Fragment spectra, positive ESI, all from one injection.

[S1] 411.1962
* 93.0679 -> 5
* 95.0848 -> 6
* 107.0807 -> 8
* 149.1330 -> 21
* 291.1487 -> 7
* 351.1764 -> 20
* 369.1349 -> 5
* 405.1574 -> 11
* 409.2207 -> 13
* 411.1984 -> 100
Best ion formula, uncertain: C19H32NaO8+. A better scan would help confirm this. Retention 5.3 min.

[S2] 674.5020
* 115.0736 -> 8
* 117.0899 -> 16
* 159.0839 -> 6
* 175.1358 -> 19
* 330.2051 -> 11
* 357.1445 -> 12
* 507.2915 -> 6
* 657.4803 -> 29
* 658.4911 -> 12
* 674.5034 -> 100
Ion formula C33H72NO12+; adduct and structure open. A better scan would help confirm this. Retention 5.3 min.

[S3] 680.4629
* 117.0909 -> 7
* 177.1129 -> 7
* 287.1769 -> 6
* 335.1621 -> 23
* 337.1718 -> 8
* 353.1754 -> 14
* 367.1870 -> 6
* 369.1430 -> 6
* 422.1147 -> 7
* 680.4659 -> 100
No confident match or formula. Retention 5.3 min.

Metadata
Source: Homo sapiens
Instrument: maXis
Study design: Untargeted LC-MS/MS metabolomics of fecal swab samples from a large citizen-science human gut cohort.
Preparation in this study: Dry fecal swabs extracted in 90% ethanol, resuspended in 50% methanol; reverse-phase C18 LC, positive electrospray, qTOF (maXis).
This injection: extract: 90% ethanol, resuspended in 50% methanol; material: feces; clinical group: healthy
Study: AmericanGut3K dataset
